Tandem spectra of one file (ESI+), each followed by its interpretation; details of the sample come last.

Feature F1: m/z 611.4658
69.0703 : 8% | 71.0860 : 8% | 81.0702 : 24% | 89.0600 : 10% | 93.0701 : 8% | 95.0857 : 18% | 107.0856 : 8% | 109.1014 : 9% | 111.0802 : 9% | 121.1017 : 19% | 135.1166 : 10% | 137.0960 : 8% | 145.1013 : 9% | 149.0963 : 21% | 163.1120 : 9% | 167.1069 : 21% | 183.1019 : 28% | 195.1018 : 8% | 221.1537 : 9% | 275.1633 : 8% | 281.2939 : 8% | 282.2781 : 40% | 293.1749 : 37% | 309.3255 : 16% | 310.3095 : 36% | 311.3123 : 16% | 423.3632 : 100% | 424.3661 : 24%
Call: Best ion formula, uncertain: C39H63O5+. The call may need more than this one scan. Eluted at 5.9 min.
Fragment ions: 69.0703 = C5H9+; 71.0860 = C5H11+; 81.0702 = C6H9+; 93.0701 = C7H9+; 95.0857 = C7H11+; 107.0856 = C8H11+; 109.1014 = C8H13+; 111.0802 = C7H11O+; 121.1017 = C9H13+; 135.1166 = C10H15+; 137.0960 = C9H13O+; 145.1013 = C11H13+; 149.0963 = C10H13O+; 163.1120 = C11H15O+; 167.1069 = C10H15O2+; 183.1019 = C10H15O3+; 195.1018 = C11H15O3+; 221.1537 = C14H21O2+; 275.1633 = C17H23O3+; 293.1749 = C17H25O4+; 423.3632 = C30H47O+

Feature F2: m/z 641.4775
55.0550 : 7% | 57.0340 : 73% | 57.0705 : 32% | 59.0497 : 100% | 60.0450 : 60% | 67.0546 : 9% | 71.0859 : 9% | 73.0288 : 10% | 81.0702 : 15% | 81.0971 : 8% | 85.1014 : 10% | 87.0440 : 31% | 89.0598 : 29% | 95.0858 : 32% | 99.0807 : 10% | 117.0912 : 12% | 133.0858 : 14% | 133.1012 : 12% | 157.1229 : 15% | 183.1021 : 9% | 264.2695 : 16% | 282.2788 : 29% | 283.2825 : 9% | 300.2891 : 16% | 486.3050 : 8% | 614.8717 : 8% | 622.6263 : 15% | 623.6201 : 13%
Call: Best ion formula, uncertain: C38H66NaO6+. Another ion of the same compound would help confirm this. Eluted at 5.9 min.
Fragment ions: 55.0550 = C4H7+; 57.0340 = C3H5O+; 57.0705 = C4H9+; 59.0497 = C3H7O+; 67.0546 = C5H7+; 71.0859 = C5H11+; 73.0288 = C3H5O2+; 81.0702 = C6H9+; 85.1014 = C6H13+; 87.0440 = C4H7O2+; 95.0858 = C7H11+; 99.0807 = C6H11O+; 117.0912 = C6H13O2+; 133.1012 = C10H13+; 157.1229 = C9H17O2+; 183.1021 = C10H15O3+

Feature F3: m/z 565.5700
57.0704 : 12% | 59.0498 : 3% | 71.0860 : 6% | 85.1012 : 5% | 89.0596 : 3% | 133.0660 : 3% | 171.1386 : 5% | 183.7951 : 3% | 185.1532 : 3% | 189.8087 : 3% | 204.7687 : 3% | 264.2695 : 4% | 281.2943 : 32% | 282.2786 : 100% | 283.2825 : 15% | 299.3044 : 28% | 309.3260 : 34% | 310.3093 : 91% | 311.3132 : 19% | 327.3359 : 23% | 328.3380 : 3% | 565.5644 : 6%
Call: [M+H]+ of C36H72N2O2; probably N-[2-(hexadecanoylamino)ethyl]octadecanamide, CCCCCCCCCCCCCCCCCC(=O)NCCNC(=O)CCCCCCCCCCCCCCC or a near isomer. Likely class: Fatty Acyls. Eluted at 5.8 min.
Fragment ions: 57.0704 = C4H9+; 71.0860 = C5H11+; 85.1012 = C6H13+; 171.1386 = C10H19O2+; 281.2943 = C18H37N2+; 282.2786 = C18H36NO+; 299.3044 = C18H39N2O+; 309.3260 = C20H41N2+; 310.3093 = C20H40NO+; 327.3359 = C20H43N2O+; 565.5644 = C36H73N2O2+ (precursor)
Chance of each structure for C36H72N2O2 [M+H]+: N-[2-(hexadecanoylamino)ethyl]octadecanamide, CCCCCCCCCCCCCCCCCC(=O)NCCNC(=O)CCCCCCCCCCCCCCC 0.73; other 0.27

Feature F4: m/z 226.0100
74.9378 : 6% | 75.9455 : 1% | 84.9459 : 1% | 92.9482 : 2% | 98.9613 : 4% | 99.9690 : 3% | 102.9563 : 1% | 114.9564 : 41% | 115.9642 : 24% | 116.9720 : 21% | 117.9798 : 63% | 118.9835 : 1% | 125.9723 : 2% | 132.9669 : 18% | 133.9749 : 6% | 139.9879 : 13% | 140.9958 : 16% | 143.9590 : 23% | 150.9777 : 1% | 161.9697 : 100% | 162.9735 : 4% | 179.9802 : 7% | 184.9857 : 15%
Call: Reads as inorganic or metal-containing ion. Eluted at 5.9 min.

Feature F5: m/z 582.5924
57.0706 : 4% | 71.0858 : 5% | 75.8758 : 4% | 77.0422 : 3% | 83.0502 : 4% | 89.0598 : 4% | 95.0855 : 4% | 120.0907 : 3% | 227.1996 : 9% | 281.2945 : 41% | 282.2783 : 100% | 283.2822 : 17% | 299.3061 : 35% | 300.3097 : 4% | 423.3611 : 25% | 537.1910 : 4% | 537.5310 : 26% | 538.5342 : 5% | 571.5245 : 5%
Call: Best ion formula, uncertain: C36H76N3O2+. Eluted at 6.0 min.
Fragment ions: 57.0706 = C4H9+; 71.0858 = C5H11+; 83.0502 = C5H7O+; 227.1996 = C14H27O2+; 281.2945 = C18H37N2+; 282.2783 = C18H36NO+; 299.3061 = C18H39N2O+
Chance of each structure for C36H72N2O2 [M+NH4]+: N-[2-(hexadecanoylamino)ethyl]octadecanamide, CCCCCCCCCCCCCCCCCC(=O)NCCNC(=O)CCCCCCCCCCCCCCC 0.16; other 0.84

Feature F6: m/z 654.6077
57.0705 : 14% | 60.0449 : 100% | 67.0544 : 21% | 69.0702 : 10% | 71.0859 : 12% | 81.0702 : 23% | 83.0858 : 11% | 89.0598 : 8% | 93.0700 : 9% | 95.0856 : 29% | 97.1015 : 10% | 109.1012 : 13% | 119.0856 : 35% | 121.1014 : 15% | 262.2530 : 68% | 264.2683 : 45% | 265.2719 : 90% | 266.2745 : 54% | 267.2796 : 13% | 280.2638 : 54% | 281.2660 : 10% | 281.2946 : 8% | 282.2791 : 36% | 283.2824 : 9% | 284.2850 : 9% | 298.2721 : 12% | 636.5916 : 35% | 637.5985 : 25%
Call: Likely formula C40H79NO5 ([M+H]+, ion C40H80NO5+). Likely class: Sphingolipids. Eluted at 6.0 min.
Fragment ions: 57.0705 = C4H9+; 60.0449 = C2H6NO+; 67.0544 = C5H7+; 69.0702 = C5H9+; 71.0859 = C5H11+; 81.0702 = C6H9+; 83.0858 = C6H11+; 93.0700 = C7H9+; 95.0856 = C7H11+; 97.1015 = C7H13+; 109.1012 = C8H13+; 119.0856 = C9H11+; 121.1014 = C9H13+; 262.2530 = C18H32N+; 264.2683 = C18H34N+; 280.2638 = C18H34NO+; 282.2791 = C18H36NO+; 298.2721 = C18H36NO2+; 636.5916 = C40H78NO4+ loss of H2O

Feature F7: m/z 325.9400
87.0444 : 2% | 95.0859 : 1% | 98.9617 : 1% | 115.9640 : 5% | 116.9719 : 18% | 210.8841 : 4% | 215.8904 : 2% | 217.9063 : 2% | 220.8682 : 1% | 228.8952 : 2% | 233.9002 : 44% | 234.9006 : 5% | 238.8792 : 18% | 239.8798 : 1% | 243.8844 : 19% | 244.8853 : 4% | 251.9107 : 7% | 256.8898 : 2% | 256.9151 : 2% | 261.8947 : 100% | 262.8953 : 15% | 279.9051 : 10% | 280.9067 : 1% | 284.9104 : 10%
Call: Reads as inorganic or metal-containing ion. Eluted at 6.0 min.

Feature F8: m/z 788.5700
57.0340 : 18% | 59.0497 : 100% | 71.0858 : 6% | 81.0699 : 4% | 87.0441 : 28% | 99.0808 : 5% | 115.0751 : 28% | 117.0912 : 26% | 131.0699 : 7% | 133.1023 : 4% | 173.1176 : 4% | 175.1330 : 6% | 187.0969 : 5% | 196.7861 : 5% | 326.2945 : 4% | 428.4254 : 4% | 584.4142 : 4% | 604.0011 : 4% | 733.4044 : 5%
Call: Best ion formula, uncertain: C39H82NO14+. Eluted at 5.8 min.
Fragment ions: 57.0340 = C3H5O+; 59.0497 = C3H7O+; 71.0858 = C5H11+; 87.0441 = C4H7O2+; 99.0808 = C6H11O+; 115.0751 = C6H11O2+; 117.0912 = C6H13O2+; 131.0699 = C6H11O3+; 133.1023 = C10H13+; 175.1330 = C9H19O3+; 187.0969 = C9H15O4+

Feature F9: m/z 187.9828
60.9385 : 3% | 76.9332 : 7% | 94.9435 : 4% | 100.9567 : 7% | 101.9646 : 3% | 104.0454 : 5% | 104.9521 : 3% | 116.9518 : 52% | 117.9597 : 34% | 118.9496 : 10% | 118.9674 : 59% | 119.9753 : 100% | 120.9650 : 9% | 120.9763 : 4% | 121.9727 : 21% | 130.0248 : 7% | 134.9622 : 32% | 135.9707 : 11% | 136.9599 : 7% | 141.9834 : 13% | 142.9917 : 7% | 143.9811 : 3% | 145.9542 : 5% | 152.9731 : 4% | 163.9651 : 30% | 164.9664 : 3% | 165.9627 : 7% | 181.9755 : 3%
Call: Reads as inorganic or metal-containing ion. Eluted at 6.0 min.

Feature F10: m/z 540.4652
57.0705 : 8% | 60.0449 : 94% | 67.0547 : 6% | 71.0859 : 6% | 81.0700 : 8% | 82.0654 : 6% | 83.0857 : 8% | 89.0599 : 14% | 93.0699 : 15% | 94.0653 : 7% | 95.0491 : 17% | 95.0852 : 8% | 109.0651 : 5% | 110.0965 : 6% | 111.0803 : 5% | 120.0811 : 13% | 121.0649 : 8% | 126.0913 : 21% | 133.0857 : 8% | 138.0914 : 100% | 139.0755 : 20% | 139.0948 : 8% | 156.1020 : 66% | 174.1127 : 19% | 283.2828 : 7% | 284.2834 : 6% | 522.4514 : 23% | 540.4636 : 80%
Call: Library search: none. Tentative formulas, best first: C32H62NO5+ (94% of fragment height). The first would be C32H61NO5 as [M+H]+. If C32H62NO5+: fragment formulas: 522.4514 C32H60NO4+, 174.1127 C8H16NO3+, 156.1020 C8H14NO2+, 139.0755 C8H11O2+, 138.0914 C8H12NO+, 126.0913 C7H12NO+, 121.0649 C8H9O+, 120.0811 C8H10N+, 111.0803 C7H11O+, 110.0965 C7H12N+, 109.0651 C7H9O+, 95.0852 C7H11+, 95.0491 C6H7O+, 94.0653 C6H8N+, 93.0699 C7H9+, 83.0857 C6H11+, 82.0654 C5H8N+, 81.0700 C6H9+, 71.0859 C5H11+, 67.0547 C5H7+, 60.0449 C2H6NO+, 57.0705 C4H9+. Eluted at 5.9 min.

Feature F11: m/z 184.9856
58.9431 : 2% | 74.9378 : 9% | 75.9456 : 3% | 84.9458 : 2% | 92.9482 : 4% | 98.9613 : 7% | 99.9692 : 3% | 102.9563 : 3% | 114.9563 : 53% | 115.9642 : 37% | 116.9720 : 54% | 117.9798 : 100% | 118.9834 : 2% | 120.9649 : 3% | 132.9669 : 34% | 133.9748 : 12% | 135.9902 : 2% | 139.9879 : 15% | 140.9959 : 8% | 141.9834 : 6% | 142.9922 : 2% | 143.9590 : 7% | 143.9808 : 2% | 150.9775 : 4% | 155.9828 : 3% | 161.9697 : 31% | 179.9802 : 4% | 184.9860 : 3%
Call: Reads as inorganic or metal-containing ion. Eluted at 5.9 min.

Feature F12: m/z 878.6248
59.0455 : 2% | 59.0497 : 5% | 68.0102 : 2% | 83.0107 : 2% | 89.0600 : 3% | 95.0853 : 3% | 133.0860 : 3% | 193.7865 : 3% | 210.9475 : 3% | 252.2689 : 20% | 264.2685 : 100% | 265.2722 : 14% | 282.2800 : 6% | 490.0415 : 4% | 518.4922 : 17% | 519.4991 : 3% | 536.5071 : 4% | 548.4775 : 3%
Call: A weak lead: Hex2Cer 34:1;O3, C46H87NO14, [M+H]+. Eluted at 5.9 min.
Fragment ions: 59.0497 = C3H7O+; 252.2689 = C17H34N+; 264.2685 = C18H34N+; 282.2800 = C18H36NO+; 518.4922 = C34H64NO2+; 536.5071 = C34H66NO3+

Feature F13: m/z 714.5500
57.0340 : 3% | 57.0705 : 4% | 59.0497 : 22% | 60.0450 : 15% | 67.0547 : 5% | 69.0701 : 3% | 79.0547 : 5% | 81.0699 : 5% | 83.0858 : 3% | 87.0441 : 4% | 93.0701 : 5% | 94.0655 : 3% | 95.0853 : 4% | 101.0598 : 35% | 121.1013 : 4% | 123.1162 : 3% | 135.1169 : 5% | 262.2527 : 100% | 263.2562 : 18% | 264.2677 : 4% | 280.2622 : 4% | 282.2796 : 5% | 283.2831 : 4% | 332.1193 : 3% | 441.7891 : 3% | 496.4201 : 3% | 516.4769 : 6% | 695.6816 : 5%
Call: A weak lead: HexCer 34:2;O3, C40H75NO9, [M+H]+. Eluted at 5.8 min.
Fragment ions: 59.0497 = C3H7O+; 60.0450 = C2H6NO+; 67.0547 = C5H7+; 79.0547 = C6H7+; 81.0699 = C6H9+; 87.0441 = C4H7O2+; 93.0701 = C7H9+; 101.0598 = C5H9O2+; 135.1169 = C10H15+; 262.2527 = C18H32N+; 280.2622 = C18H34NO+; 282.2796 = C18H36NO+; 516.4769 = C34H62NO2+

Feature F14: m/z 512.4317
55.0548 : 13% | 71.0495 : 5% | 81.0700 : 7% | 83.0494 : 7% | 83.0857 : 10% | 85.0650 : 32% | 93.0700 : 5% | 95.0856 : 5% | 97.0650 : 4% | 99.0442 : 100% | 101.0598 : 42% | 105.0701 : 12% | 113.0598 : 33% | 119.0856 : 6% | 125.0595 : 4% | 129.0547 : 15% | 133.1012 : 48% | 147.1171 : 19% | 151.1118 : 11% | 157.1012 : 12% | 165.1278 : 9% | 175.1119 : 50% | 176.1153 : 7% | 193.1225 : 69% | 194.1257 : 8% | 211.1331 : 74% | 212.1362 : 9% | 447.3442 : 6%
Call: Likely formula C30H54O5 ([M+NH4]+, ion C30H58NO5+). Eluted at 5.9 min.
Fragment ions: 55.0548 = C4H7+; 71.0495 = C4H7O+; 81.0700 = C6H9+; 83.0494 = C5H7O+; 83.0857 = C6H11+; 85.0650 = C5H9O+; 93.0700 = C7H9+; 95.0856 = C7H11+; 97.0650 = C6H9O+; 99.0442 = C5H7O2+; 101.0598 = C5H9O2+; 105.0701 = C8H9+; 113.0598 = C6H9O2+; 119.0856 = C9H11+; 125.0595 = C7H9O2+; 129.0547 = C6H9O3+; 133.1012 = C10H13+; 147.1171 = C11H15+; 151.1118 = C10H15O+; 157.1012 = C12H13+; 165.1278 = C11H17O+; 175.1119 = C12H15O+; 193.1225 = C12H17O2+; 211.1331 = C12H19O3+

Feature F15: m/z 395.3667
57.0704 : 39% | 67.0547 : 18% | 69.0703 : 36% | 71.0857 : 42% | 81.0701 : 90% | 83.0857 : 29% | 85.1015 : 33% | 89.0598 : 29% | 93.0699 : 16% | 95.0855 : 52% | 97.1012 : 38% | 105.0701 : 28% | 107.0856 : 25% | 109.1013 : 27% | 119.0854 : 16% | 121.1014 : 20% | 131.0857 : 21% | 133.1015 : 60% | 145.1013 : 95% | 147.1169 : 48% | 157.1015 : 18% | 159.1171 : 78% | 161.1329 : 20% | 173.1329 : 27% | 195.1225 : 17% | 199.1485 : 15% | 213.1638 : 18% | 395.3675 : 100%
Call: Likely formula C29H50O2 ([M+H-2H2O]+, ion C29H47+). Likely class: Steroids and steroid derivatives. Eluted at 5.8 min.
Fragment ions: 57.0704 = C4H9+; 67.0547 = C5H7+; 69.0703 = C5H9+; 71.0857 = C5H11+; 81.0701 = C6H9+; 83.0857 = C6H11+; 85.1015 = C6H13+; 93.0699 = C7H9+; 95.0855 = C7H11+; 97.1012 = C7H13+; 105.0701 = C8H9+; 107.0856 = C8H11+; 109.1013 = C8H13+; 119.0854 = C9H11+; 121.1014 = C9H13+; 131.0857 = C10H11+; 133.1015 = C10H13+; 145.1013 = C11H13+; 147.1169 = C11H15+; 157.1015 = C12H13+; 159.1171 = C12H15+; 161.1329 = C12H17+; 173.1329 = C13H17+; 199.1485 = C15H19+; 213.1638 = C16H21+; 395.3675 = C29H47+ (precursor)

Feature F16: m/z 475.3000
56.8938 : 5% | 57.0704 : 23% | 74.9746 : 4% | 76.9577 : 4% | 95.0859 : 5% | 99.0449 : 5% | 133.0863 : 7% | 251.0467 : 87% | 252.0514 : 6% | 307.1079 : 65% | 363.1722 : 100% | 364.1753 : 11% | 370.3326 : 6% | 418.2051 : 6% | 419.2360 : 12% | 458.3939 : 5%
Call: Likely formula C28H43O4P ([M+H]+, ion C28H44O4P+). Likely class: Organic phosphoric acids and derivatives. Eluted at 5.9 min.
Fragment ions: 57.0704 = C4H9+; 95.0859 = C7H11+; 251.0467 = C12H12O4P+; 307.1079 = C16H20O4P+; 363.1722 = C20H28O4P+; 419.2360 = C24H36O4P+ loss of C4H8
Chance of each structure for C28H43O4P [M+H]+: bis(2,4-ditert-butylphenyl) hydrogen phosphate, CC(C)(C)c1ccc(OP(=O)(O)Oc2ccc(C(C)(C)C)cc2C(C)(C)C)c(C(C)(C)C)c1 0.30; bis(2,6-ditert-butylphenyl) hydrogen phosphate, CC(C)(C)c1cccc(C(C)(C)C)c1OP(=O)(O)Oc1c(C(C)(C)C)cccc1C(C)(C)C 0.07; CC(C)(C)CC(C)(C)c1ccc(OP(=O)(O)Oc2ccc(C(C)(C)CC(C)(C)C)cc2)cc1 0.04; bis(3,5-ditert-butylphenyl) hydrogen phosphate, CC(C)(C)c1cc(OP(=O)(O)Oc2cc(C(C)(C)C)cc(C(C)(C)C)c2)cc(C(C)(C)C)c1 0.03; other 0.56

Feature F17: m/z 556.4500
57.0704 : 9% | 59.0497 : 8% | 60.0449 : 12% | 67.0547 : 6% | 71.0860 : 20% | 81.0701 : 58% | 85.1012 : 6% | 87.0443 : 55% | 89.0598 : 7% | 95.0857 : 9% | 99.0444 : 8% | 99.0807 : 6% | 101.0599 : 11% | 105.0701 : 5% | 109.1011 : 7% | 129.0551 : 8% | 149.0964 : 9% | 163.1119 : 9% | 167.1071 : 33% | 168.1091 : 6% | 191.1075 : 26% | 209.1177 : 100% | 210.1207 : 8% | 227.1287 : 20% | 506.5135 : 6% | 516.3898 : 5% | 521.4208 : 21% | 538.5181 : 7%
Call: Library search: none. No formula scored well. Fragments with one fitting formula: 109.1011 C8H13+, 105.0701 C8H9+, 95.0857 C7H11+, 89.0598 C4H9O2+, 87.0443 C4H7O2+, 85.1012 C6H13+, 81.0701 C6H9+, 71.0860 C5H11+, 67.0547 C5H7+, 60.0449 C2H6NO+, 59.0497 C3H7O+, 57.0704 C4H9+. Eluted at 6.0 min.

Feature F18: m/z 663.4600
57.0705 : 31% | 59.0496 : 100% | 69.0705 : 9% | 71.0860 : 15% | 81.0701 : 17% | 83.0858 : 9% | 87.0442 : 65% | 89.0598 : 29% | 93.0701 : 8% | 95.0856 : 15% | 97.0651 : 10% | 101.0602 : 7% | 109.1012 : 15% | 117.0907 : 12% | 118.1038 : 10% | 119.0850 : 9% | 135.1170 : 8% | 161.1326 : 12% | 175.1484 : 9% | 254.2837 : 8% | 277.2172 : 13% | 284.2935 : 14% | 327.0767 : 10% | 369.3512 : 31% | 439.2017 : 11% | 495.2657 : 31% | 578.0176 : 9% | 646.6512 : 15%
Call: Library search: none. No formula scored well. Fragments with one fitting formula: 161.1326 C12H17+, 135.1170 C10H15+, 119.0850 C9H11+, 109.1012 C8H13+, 95.0856 C7H11+, 93.0701 C7H9+, 89.0598 C4H9O2+, 87.0442 C4H7O2+, 83.0858 C6H11+, 81.0701 C6H9+, 71.0860 C5H11+, 69.0705 C5H9+, 59.0496 C3H7O+, 57.0705 C4H9+. Possible markers: 89.0598 (polyethylene glycol unit). Eluted at 5.8 min.

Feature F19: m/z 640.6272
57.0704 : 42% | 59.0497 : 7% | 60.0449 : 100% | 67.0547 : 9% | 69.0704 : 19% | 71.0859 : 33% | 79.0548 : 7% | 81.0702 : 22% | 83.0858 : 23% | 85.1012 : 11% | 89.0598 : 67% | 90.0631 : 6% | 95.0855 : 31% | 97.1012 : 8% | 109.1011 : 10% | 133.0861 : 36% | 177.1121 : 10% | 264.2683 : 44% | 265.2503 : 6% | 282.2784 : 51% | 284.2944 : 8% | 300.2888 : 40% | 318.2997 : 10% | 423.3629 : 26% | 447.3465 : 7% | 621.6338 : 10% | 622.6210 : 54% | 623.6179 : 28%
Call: A weak lead: Cer 40:0;O3, C40H81NO4, [M+H]+. Eluted at 5.8 min.
Fragment ions: 57.0704 = C4H9+; 59.0497 = C3H7O+; 60.0449 = C2H6NO+; 67.0547 = C5H7+; 69.0704 = C5H9+; 71.0859 = C5H11+; 79.0548 = C6H7+; 81.0702 = C6H9+; 83.0858 = C6H11+; 85.1012 = C6H13+; 95.0855 = C7H11+; 97.1012 = C7H13+; 109.1011 = C8H13+; 264.2683 = C18H34N+; 282.2784 = C18H36NO+; 284.2944 = C18H38NO+; 300.2888 = C18H38NO2+; 318.2997 = C18H40NO3+

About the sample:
Organism: Homo sapiens
Acquired on: Q Exactive
Study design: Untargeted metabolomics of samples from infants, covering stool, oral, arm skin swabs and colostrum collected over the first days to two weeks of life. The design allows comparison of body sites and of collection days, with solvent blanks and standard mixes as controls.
Extract: ethanol-water (9:1)
Material: feces
Method: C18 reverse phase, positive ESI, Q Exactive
Time: day 2
MassIVE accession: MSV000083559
